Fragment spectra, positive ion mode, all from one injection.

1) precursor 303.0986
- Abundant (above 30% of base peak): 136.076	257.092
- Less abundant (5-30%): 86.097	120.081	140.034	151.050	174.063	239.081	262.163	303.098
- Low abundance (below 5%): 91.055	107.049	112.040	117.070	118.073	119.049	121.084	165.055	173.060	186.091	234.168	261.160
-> Likely formula C15H14N2O5 ([M+H]+, ion C15H15N2O5+). Class: Carboxylic acids and derivatives. Elutes at 4.6 min.
Structure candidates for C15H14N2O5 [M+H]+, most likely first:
- O=C(NC(Cc1ccc(O)cc1)C(=O)O)c1ncccc1O, p=0.34
- O=C(NC(Cc1ccc(O)cc1)C(=O)O)c1cccnc1O (in silico), p=0.07
- something else, p=0.59
Peak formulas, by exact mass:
- 112.040: C5H6NO2+
- 119.049: C8H7O+
- 120.081: C8H10N+
- 136.076: C8H10NO+
- 140.034: C6H6NO3+
- 151.050: C7H7N2O2+
- 239.081: C14H11N2O2+
- 257.092: C14H13N2O3+
- 303.098: precursor

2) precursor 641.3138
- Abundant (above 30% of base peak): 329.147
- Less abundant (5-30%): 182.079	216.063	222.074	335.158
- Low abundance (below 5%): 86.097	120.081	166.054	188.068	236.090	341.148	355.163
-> Formula candidates: C27H49N2O15+, score 0.09. Elutes at 4.5 min.

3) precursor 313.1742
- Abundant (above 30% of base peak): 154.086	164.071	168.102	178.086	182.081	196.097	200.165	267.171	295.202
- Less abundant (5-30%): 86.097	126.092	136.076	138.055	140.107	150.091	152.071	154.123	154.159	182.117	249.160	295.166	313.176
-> Ion formula probably C13H26N2NaO5+. This ion alone may not settle the call. Elutes at 4.6 min.
Peak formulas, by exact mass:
- 86.097: C5H12N+
- 126.092: C7H12NO+
- 136.076: C8H10NO+
- 138.055: C7H8NO2+
- 140.107: C8H14NO+
- 150.091: C9H12NO+
- 152.071: C8H10NO2+
- 154.086: C8H12NO2+
- 154.123: C9H16NO+
- 154.159: C10H20N+
- 164.071: C9H10NO2+
- 168.102: C9H14NO2+
- 178.086: C10H12NO2+
- 182.117: C10H16NO2+
- 196.097: C10H14NO3+
- 200.165: C11H22NO2+
- 313.176: precursor

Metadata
Sample origin: Alteromonas
MS platform: Q Exactive
Extract: PPL SPE, not acidified
Genotype: wild type
Medium: iron-free medium
Study: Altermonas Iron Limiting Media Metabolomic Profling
